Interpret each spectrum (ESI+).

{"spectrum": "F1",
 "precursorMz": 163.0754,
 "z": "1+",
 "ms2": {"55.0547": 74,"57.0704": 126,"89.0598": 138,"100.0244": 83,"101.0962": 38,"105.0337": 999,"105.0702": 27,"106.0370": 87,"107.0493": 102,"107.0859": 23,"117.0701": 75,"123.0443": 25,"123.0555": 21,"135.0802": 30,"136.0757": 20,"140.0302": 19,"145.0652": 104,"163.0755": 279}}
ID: The ion is C10H11O2+. A better scan would help confirm this. (p = 0.98). Eluted at 222 s.
Peak assignments: 163.0755: precursor; 145.0652: C10H9O+ (H2O lost); 117.0701: C9H9+ (CH2O2 lost); 107.0493: C7H7O+ (C3H4O lost); 105.0337: C7H5O+ (C3H6O lost); 55.0547: C4H7+

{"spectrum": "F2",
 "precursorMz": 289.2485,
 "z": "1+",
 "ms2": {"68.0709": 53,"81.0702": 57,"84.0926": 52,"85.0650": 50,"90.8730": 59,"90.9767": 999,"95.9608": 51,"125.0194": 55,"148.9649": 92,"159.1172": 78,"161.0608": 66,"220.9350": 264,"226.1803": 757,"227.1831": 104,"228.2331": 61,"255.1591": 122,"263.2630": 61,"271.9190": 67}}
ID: Fragments with one fitting formula: 85.0650 C5H9O+, 81.0702 C6H9+. Eluted at 223 s.

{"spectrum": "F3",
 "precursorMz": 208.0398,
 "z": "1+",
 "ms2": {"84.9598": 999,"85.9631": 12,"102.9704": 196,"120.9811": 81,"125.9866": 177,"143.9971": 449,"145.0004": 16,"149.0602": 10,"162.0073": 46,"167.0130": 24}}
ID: Likely calcium adduct ion: CaC7H10N3O2+. (p = 0.80). Eluted at 223 s.

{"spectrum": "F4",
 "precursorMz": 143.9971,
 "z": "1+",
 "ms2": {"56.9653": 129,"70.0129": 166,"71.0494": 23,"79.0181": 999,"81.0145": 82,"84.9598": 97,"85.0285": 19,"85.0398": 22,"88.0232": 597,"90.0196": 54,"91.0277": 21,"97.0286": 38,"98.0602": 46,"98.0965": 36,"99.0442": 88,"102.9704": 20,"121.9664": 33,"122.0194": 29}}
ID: Fragments with one fitting formula: 79.0181 C5H3O+. Eluted at 224 s.

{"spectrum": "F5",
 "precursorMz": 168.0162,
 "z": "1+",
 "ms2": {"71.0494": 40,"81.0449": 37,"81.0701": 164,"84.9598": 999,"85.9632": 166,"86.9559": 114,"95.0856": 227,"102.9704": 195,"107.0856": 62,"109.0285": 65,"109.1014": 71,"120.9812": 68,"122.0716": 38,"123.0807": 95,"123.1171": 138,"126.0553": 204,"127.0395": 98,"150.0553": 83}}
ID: Not annotated. Eluted at 224 s.

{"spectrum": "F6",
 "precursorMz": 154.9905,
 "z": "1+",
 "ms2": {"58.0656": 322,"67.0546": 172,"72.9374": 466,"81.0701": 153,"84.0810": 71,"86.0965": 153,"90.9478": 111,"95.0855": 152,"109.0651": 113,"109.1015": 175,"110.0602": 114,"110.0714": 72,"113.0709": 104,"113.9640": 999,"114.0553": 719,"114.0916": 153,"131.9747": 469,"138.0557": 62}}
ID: Likely iron adduct ion: FeC4H7N2O+. (p = 0.88). Eluted at 225 s.

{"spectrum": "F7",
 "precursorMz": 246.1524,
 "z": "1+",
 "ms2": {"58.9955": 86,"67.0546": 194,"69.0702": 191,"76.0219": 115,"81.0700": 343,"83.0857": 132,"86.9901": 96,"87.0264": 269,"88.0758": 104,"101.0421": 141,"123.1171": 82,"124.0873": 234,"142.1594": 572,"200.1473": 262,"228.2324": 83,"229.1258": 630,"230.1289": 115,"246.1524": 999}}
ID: Tentatively 2-octyl-1,3-thiazolidine-4-carboxylic acid, CCCCCCCCC1NC(C(=O)O)CS1 (C12H23NO2S, [M+H]+). Likely class: Carboxylic acids and derivatives. (p = 0.69). Eluted at 225 s.
Structure candidates for C12H23NO2S [M+H]+, most likely first: 2-octyl-1,3-thiazolidine-4-carboxylic acid, CCCCCCCCC1NC(C(=O)O)CS1 (0.69); none of these (0.31)
Peak assignments: 246.1524: precursor; 229.1258: C12H21O2S+ (NH3 lost); 200.1473: C11H22NS+ (CH2O2 lost); 142.1594: C9H20N+; 123.1171: C9H15+; 101.0421: C5H9S+; 88.0758: C4H10NO+; 87.0264: C4H7S+; 86.9901: C3H3OS+; 83.0857: C6H11+; 81.0700: C6H9+; 76.0219: C2H6NS+; 69.0702: C5H9+; 67.0546: C5H7+; 58.9955: C2H3S+

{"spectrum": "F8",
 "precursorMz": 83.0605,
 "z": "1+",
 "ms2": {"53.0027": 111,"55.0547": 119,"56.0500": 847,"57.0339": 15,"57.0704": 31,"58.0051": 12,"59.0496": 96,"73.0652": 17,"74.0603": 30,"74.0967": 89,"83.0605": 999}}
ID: Likely formula C4H6N2 ([M+H]+, ion C4H7N2+). (p = 0.89). Eluted at 225 s.
Structure candidates for C4H6N2 [M+H]+, most likely first: Fomepizole, Cc1cn[nH]c1 (0.42); 4-methylimidazole, Cc1cnc[nH]1 (0.08); none of these (0.50)
Peak assignments: 83.0605: precursor; 56.0500: C3H6N+ (HCN lost)

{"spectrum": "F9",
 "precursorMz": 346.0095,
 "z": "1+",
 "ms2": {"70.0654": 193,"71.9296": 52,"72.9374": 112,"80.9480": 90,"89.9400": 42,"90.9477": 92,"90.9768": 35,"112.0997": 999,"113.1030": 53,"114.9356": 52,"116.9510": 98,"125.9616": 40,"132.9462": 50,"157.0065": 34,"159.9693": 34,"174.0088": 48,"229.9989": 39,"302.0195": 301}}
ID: Likely iron adduct ion: FeC10H14N2O8+. A better scan would help confirm this. (p = 0.68). Eluted at 227 s.

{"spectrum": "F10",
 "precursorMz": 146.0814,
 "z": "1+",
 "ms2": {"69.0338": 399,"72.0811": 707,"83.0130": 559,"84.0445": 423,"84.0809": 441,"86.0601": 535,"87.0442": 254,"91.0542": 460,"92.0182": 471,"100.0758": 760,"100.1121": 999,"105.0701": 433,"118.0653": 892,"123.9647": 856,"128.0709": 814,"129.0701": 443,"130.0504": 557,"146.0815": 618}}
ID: Likely formula C6H11NO3 ([M+H]+, ion C6H12NO3+). (p = 0.94). Eluted at 227 s.
Peak assignments: 146.0815: precursor; 130.0504: C5H8NO3+ (CH4 lost); 128.0709: C6H10NO2+ (H2O lost); 100.0758: C5H10NO+ (CH2O2 lost); 87.0442: C4H7O2+ (C2H5NO lost); 86.0601: C4H8NO+ (C2H4O2 lost); 84.0809: C5H10N+ (CH2O3 lost); 84.0445: C4H6NO+ (C2H6O2 lost); 83.0130: C4H3O2+ (C2H9NO lost); 72.0811: C4H10N+ (C2H2O3 lost); 69.0338: C4H5O+ (C2H7NO2 lost)

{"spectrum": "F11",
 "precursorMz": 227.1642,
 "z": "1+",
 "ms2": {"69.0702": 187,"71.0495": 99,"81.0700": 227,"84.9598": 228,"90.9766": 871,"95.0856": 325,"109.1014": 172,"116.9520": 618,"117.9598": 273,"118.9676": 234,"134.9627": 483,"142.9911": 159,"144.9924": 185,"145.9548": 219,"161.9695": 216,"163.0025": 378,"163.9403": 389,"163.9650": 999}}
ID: The ion is C13H23O3+. A better scan would help confirm this. Much of the strong signal is not assigned to this ion. Eluted at 229 s.

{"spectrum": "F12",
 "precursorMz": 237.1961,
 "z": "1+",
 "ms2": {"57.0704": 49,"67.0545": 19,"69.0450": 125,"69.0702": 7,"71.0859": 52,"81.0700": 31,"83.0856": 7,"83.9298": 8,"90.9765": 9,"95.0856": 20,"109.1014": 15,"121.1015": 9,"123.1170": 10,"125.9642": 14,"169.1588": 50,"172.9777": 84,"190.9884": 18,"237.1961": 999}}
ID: Likely formula C14H24N2O ([M+H]+, ion C14H25N2O+). Likely class: Azoles. (p = 0.89). Eluted at 230 s.
Structure candidates for C14H24N2O [M+H]+, most likely first: CCCCCCCCC(=O)CCn1ccnc1 (in silico) (0.22); none of these (0.78)
Peak assignments: 237.1961: precursor; 169.1588: C11H21O+ (C3H4N2 lost); 123.1170: C9H15+; 121.1015: C9H13+; 109.1014: C8H13+; 95.0856: C7H11+; 83.0856: C6H11+; 81.0700: C6H9+; 71.0859: C5H11+; 69.0702: C5H9+; 69.0450: C3H5N2+; 67.0545: C5H7+; 57.0704: C4H9+

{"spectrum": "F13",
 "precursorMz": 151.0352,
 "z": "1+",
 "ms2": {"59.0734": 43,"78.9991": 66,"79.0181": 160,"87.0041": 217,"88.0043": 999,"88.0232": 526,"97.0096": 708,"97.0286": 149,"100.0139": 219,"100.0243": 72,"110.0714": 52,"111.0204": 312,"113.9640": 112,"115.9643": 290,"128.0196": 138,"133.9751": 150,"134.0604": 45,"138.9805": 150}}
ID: Fragments with one fitting formula: 97.0286 C5H5O2+. Eluted at 231 s.

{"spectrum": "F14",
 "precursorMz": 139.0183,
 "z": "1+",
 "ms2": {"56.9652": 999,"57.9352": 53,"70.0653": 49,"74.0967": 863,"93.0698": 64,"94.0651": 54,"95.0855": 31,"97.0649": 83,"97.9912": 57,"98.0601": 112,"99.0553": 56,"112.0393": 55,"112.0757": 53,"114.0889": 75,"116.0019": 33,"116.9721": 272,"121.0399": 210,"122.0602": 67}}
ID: Unassigned. Eluted at 231 s.

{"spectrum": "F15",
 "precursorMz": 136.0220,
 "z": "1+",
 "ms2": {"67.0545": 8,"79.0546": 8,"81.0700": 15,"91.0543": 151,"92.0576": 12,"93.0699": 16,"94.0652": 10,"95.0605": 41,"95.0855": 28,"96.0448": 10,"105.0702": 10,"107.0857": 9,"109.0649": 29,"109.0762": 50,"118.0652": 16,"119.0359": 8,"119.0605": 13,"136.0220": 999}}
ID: Ion formula probably C7H6NS+. The call may need more than this one scan. Eluted at 233 s.

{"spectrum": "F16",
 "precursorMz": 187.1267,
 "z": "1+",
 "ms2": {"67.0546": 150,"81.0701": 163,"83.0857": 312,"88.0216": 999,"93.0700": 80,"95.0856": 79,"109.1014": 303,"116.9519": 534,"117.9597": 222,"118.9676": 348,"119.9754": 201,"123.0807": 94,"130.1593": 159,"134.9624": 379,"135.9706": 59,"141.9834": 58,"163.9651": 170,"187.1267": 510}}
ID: Ion formula probably C9H19N2S+. The call may need more than this one scan. Eluted at 234 s.

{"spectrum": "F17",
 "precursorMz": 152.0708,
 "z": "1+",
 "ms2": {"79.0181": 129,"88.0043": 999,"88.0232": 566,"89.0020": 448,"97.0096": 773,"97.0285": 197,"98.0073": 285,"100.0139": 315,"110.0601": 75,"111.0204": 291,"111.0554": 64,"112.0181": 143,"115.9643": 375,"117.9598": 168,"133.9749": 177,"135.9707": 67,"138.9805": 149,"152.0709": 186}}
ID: Ion formula probably C8H10NO2+. This ion alone may not settle the call. Much of the strong signal is not assigned to this ion. Eluted at 234 s.

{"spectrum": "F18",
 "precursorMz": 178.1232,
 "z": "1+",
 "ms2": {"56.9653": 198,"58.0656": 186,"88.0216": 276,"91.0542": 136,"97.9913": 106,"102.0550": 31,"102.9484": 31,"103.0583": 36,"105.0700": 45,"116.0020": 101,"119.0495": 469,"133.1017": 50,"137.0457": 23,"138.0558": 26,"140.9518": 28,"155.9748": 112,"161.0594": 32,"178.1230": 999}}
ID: Ion formula probably C11H16NO+. (p = 0.71). Eluted at 234 s.
Structure candidates for C11H16NO [M]+, most likely first: trimethyl(phenacyl)azanium, C[N+](C)(C)CC(=O)c1ccccc1 (0.10); (2-formylphenyl)methyl-trimethylazanium, C[N+](C)(C)Cc1ccccc1C=O (0.07); (3-formylphenyl)methyl-trimethylazanium, C[N+](C)(C)Cc1cccc(C=O)c1 (0.06); (4-formylphenyl)methyl-trimethylazanium, C[N+](C)(C)Cc1ccc(C=O)cc1 (0.05); none of these (0.72)
Peak assignments: 178.1230: precursor; 133.1017: C10H13+ (CH3NO lost); 119.0495: C8H7O+ (C3H9N lost); 105.0700: C8H9+ (C3H7NO lost); 91.0542: C7H7+ (C4H9NO lost); 58.0656: C3H8N+

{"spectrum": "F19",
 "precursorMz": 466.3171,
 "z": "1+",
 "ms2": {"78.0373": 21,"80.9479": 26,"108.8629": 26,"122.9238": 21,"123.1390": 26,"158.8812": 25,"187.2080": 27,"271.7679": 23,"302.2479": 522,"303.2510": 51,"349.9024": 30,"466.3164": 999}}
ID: Ion formula probably C26H44NO6+. A better scan would help confirm this. (p = 0.72). Eluted at 236 s.
Peak assignments: 466.3164: precursor; 302.2479: C20H32NO+

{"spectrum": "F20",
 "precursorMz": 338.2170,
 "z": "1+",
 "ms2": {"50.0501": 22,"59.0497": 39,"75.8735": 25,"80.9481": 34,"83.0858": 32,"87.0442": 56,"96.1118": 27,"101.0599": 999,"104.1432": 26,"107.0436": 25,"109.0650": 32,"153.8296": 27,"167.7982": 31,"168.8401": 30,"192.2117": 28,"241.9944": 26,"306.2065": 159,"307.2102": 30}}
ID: Fragments with one fitting formula: 101.0599 C5H9O2+, 87.0442 C4H7O2+. Candidate ion formulas, none certain: C15H32NO7+ (41% of fragment height). Eluted at 237 s.

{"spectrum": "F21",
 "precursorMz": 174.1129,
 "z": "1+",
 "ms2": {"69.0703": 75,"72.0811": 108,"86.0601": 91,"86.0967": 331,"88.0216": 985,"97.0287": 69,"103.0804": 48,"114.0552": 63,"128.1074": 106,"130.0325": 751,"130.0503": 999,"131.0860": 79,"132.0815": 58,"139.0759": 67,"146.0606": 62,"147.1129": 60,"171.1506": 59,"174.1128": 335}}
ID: Likely formula C8H15NO3 ([M+H]+, ion C8H16NO3+). Eluted at 239 s.

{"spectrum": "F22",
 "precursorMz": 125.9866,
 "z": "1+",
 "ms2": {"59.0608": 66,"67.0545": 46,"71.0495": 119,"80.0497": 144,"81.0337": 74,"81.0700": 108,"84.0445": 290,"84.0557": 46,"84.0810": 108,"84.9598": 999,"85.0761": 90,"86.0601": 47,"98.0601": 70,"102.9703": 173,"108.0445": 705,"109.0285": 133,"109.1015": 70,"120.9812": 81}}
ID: Likely calcium adduct ion: CaC3H4NO2+. A better scan would help confirm this. (p = 0.77). Eluted at 239 s.

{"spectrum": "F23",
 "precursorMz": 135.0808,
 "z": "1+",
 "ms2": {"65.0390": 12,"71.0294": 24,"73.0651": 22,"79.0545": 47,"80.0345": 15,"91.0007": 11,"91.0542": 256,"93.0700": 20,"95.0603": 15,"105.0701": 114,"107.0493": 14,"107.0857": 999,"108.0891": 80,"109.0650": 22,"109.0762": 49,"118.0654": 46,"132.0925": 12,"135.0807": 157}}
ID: Likely formula C9H10O ([M+H]+, ion C9H11O+). Likely class: Benzene and substituted derivatives. (p = 0.87). Eluted at 240 s.
Structure candidates for C9H10O [M+H]+, most likely first: 3,4-Dimethylbenzaldehyde, Cc1ccc(C=O)cc1C (0.15); 2,4-Dimethylbenzaldehyde, Cc1ccc(C=O)c(C)c1 (0.07); 3,5-Dimethylbenzaldehyde, Cc1cc(C)cc(C=O)c1 (0.04); none of these (0.74)
Peak assignments: 135.0807: precursor; 107.0857: C8H11+ (CO lost); 105.0701: C8H9+ (CH2O lost); 91.0542: C7H7+ (C2H4O lost); 79.0545: C6H7+ (C3H4O lost)

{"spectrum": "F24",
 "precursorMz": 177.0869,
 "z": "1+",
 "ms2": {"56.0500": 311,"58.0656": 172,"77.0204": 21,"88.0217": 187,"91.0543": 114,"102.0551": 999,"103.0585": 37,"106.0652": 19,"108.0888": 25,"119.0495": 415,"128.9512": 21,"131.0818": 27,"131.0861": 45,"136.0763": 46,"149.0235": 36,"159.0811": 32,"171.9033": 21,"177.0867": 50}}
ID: Tentatively Ethylenediaminediacetic acid, O=C(O)CNCCNCC(=O)O (C6H12N2O4, [M+H]+). Likely class: Carboxylic acids and derivatives. A better scan would help confirm this. (p = 0.55). Eluted at 240 s.
Structure candidates for C6H12N2O4 [M+H]+, most likely first: Ethylenediaminediacetic acid, O=C(O)CNCCNCC(=O)O (0.55); 2-amino-3-(carboxymethylamino)butanoic acid, CC(NCC(=O)O)C(N)C(=O)O (0.09); 2-amino-4-(2-aminoacetyl)oxybutanoic acid, NCC(=O)OCCC(N)C(=O)O (0.05); none of these (0.31)
Peak assignments: 177.0867: precursor; 102.0551: C4H8NO2+ (C2H5NO2 lost); 58.0656: C3H8N+; 56.0500: C3H6N+

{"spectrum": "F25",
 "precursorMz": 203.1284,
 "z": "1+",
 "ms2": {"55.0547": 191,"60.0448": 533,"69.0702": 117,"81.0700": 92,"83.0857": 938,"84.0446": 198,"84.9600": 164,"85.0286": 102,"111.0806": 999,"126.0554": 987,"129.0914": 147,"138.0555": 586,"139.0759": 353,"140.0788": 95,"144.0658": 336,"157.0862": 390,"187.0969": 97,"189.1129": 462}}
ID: Likely formula C10H18O4 ([M+H]+, ion C10H19O4+). (p = 0.89). Eluted at 241 s.
Structure candidates for C10H18O4 [M+H]+, most likely first: Dimethyl suberate, COC(=O)CCCCCCC(=O)OC (0.07); Sebacic acid, O=C(O)CCCCCCCCC(=O)O (0.03); none of these (0.90)
Peak assignments: 189.1129: C9H17O4+ (CH2 lost); 187.0969: C9H15O4+ (CH4 lost); 157.0862: C8H13O3+ (C2H6O lost); 139.0759: C8H11O2+ (C2H8O2 lost); 129.0914: C7H13O2+ (C3H6O2 lost); 111.0806: C7H11O+ (C3H8O3 lost); 85.0286: C4H5O2+; 83.0857: C6H11+; 81.0700: C6H9+; 69.0702: C5H9+; 55.0547: C4H7+

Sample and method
Organism or sample type: Mus musculus
Mass spectrometer: Q Exactive
Study design: Plasma from mice raised for 10 weeks under normal oxygen, intermittent hypoxia or intermittent hypercapnia, as a model of obstructive sleep apnea.
Material: blood plasma
Time: 10 weeks
Study: 2018 Mouse intermittent hypoxia (IH) - Blood plasma
MassIVE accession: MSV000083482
